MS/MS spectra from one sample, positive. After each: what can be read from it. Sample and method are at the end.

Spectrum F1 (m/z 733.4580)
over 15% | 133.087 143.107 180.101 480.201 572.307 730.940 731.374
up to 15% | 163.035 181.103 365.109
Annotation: Ion formula probably C34H69O16+. This ion alone may not settle the call. Retention time: 265 s.

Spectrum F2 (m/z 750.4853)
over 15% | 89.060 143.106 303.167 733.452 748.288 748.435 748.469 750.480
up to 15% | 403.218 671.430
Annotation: Ion formula probably C34H72NO16+. A better scan would help confirm this. Retention time: 266 s.

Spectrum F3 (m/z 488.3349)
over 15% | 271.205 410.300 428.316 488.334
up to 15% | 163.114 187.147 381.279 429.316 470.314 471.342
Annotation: The ion is C29H46NO5+. A better scan would help confirm this. Retention time: 266 s.
Peak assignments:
  187.147 = C14H19+
  271.205 = C19H27O+
  381.279 = C26H37O2+
  410.300 = C24H42O5+•
  428.316 = C27H42NO3+ loss of C2H4O2
  488.334 = C29H46NO5+ (precursor)

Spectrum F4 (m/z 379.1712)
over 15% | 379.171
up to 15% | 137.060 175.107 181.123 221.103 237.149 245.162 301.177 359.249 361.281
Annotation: Ion formula probably C18H28NaO7+. A better scan would help confirm this. Retention time: 269 s.

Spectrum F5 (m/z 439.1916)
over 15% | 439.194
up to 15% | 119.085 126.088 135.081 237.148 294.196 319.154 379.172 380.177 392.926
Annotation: Ion formula probably C20H32NaO9+. A better scan would help confirm this. Retention time: 271 s.

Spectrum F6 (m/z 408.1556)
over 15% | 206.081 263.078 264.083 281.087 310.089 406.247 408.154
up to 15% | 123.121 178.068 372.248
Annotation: Ion formula probably C22H22N3O5+. A better scan would help confirm this. Retention time: 272 s.

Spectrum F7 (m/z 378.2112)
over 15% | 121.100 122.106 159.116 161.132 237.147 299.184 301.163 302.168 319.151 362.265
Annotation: Ion C17H32NO8+, likely [M+NH4]+ of C17H28O8; structure open. A better scan would help confirm this. Retention time: 274 s.
Peak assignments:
  159.116 = C12H15+
  161.132 = C12H17+
  237.147 = C14H21O3+
  299.184 = C16H27O5+ loss of CH5NO3
  301.163 = C15H25O6+ loss of C2H7NO2

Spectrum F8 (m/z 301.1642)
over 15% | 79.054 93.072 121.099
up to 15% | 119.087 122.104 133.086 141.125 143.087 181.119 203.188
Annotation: The ion is C15H25O6+. A better scan would help confirm this. Much of the strong signal is not assigned to this ion. Retention time: 274 s.

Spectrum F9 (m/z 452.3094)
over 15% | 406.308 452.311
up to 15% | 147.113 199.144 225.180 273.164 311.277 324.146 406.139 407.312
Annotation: Not annotated. Retention time: 274 s.

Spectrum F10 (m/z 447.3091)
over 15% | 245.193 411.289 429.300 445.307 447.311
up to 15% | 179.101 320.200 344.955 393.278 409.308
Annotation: Ion formula probably C27H43O5+. Likely class: Steroids and steroid derivatives. Retention time: 274 s.
Peak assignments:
  393.278 = C27H37O2+ loss of 3 H2O
  411.289 = C27H39O3+ loss of 2 H2O
  429.300 = C27H41O4+ loss of H2O

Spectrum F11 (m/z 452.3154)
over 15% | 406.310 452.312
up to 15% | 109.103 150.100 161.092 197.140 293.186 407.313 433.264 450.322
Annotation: Ion formula probably C27H43NNaO3+. This ion alone may not settle the call. Retention time: 275 s.
Peak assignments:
  293.186 = C19H26NaO+
  406.310 = C26H41NNaO+ loss of CH2O2
  452.312 = C27H43NNaO3+ (precursor)

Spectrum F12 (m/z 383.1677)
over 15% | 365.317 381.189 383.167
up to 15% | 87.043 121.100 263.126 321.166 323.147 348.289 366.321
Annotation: Ion formula probably C17H28NaO8+. A better scan would help confirm this. Retention time: 276 s.

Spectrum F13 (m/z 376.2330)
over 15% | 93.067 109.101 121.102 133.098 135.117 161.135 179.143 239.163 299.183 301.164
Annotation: Ion C18H34NO7+, likely [M+NH4]+ of C18H30O7; structure open. A better scan would help confirm this. Retention time: 277 s.
Peak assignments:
  109.101 = C8H13+
  135.117 = C10H15+
  179.143 = C12H19O+
  239.163 = C14H23O3+
  299.183 = C16H27O5+ loss of C2H7NO2
  301.164 = C15H25O6+ loss of C3H9NO

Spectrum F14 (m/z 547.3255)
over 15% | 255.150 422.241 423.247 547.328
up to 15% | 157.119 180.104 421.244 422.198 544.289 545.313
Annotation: Ion formula probably C32H43N4O4+. A better scan would help confirm this. Retention time: 278 s.

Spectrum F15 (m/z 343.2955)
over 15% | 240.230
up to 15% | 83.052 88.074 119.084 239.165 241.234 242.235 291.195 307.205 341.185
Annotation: The ion is C19H39N2O3+. A better scan would help confirm this. Retention time: 278 s.
Peak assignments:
  240.230 = C15H30NO+

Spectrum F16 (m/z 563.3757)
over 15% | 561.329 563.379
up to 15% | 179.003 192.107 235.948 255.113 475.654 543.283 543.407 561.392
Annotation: The ion is C27H56NaO10+. This ion alone may not settle the call. Retention time: 279 s.

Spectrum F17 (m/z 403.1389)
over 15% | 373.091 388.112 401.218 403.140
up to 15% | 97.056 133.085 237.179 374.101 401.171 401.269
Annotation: Ion C21H23O8+, likely [M+H]+ of C21H22O8; structure open. Retention time: 279 s.

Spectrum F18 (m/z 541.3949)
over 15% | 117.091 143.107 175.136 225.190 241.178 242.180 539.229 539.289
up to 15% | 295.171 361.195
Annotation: Ion formula probably C27H57O10+. Much of the strong signal is not assigned to this ion. Retention time: 281 s.

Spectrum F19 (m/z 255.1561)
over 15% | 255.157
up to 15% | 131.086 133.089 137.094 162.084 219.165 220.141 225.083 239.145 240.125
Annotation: Ion formula probably C12H24NaO4+. A better scan would help confirm this. Retention time: 283 s.

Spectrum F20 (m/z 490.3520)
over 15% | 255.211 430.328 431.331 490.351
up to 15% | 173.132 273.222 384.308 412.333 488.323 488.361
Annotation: Ion formula probably C29H48NO5+. Retention time: 283 s.
Peak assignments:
  173.132 = C13H17+
  255.211 = C19H27+
  273.222 = C19H29O+
  384.308 = C22H42NO4+
  412.333 = C28H44O2+•
  430.328 = C27H44NO3+ loss of C2H4O2
  490.351 = C29H48NO5+ (precursor)

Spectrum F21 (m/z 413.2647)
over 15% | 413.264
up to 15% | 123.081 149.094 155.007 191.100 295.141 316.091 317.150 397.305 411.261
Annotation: Ion formula probably C24H38NaO4+. A better scan would help confirm this. Retention time: 284 s.

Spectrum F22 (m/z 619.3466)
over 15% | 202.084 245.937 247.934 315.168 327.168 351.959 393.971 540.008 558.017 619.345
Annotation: Ion formula probably C33H48N4NaO6+. A better scan would help confirm this. Much of the strong signal is not assigned to this ion. Retention time: 286 s.

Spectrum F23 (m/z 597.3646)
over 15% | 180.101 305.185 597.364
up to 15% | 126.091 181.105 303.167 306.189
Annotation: Likely Stercobilinogen, CCC1C(=O)NC(Cc2[nH]c(Cc3[nH]c(CC4NC(=O)C(C)C4CC)c(C)c3CCC(=O)O)c(CCC(=O)O)c2C)C1C (C33H48N4O6, [M+H]+). Retention time: 287 s.
Ranked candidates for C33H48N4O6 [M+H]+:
  Stercobilinogen, CCC1C(=O)NC(Cc2[nH]c(Cc3[nH]c(CC4NC(=O)C(C)C4CC)c(C)c3CCC(=O)O)c(CCC(=O)O)c2C)C1C, p=0.72
  not listed, p=0.28
Peak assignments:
  180.101 = C10H14NO2+
  305.185 = C17H25N2O3+
  597.364 = C33H49N4O6+ (precursor)

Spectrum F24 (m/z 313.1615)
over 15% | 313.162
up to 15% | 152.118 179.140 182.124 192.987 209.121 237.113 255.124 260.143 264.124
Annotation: Ion formula probably C14H26NaO6+. A better scan would help confirm this. Retention time: 289 s.

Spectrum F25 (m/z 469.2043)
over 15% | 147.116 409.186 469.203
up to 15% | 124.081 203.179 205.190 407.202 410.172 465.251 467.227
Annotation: Ion formula probably C21H34NaO10+. Retention time: 289 s.

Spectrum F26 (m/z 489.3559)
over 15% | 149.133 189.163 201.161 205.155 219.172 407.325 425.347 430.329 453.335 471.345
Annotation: The ion is C30H49O5+. Much of the strong signal is not assigned to this ion. Retention time: 289 s.

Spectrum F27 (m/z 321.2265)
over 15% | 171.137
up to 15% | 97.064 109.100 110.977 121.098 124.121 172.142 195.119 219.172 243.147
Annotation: Likely 2-[2-[2-(2-hydroxyethoxy)ethoxy]ethoxy]ethyl octanoate, CCCCCCCC(=O)OCCOCCOCCOCCO (C16H32O6, [M+H]+). A better scan would help confirm this. Retention time: 290 s.
Ranked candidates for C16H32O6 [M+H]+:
  2-[2-[2-(2-hydroxyethoxy)ethoxy]ethoxy]ethyl octanoate, CCCCCCCC(=O)OCCOCCOCCOCCO, p=0.74
  not listed, p=0.26
Peak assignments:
  109.100 = C8H13+
  171.137 = C10H19O2+ from *CCOC(=O)CCCCCCC

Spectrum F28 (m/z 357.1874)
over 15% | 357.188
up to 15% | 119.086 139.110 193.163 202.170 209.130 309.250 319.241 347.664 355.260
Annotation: No annotation. Retention time: 290 s.

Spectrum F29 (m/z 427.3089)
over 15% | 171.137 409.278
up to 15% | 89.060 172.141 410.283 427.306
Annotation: Ranked ion formulas (unconfirmed): C25H39N4O2+ 0.18. Retention time: 292 s.

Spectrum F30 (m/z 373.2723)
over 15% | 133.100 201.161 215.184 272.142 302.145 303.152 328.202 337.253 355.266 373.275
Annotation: The ion is C24H37O3+. A better scan would help confirm this. Retention time: 292 s.

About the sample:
Organism: Homo sapiens
MS platform: maXis
Study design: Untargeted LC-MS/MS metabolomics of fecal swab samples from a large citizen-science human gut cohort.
Preparation in this study: Dry fecal swabs extracted in 90% ethanol, resuspended in 50% methanol; reverse-phase C18 LC, positive electrospray, qTOF (maXis).
This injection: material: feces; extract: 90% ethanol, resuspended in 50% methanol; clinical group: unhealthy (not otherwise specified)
Title: AmericanGut3K dataset
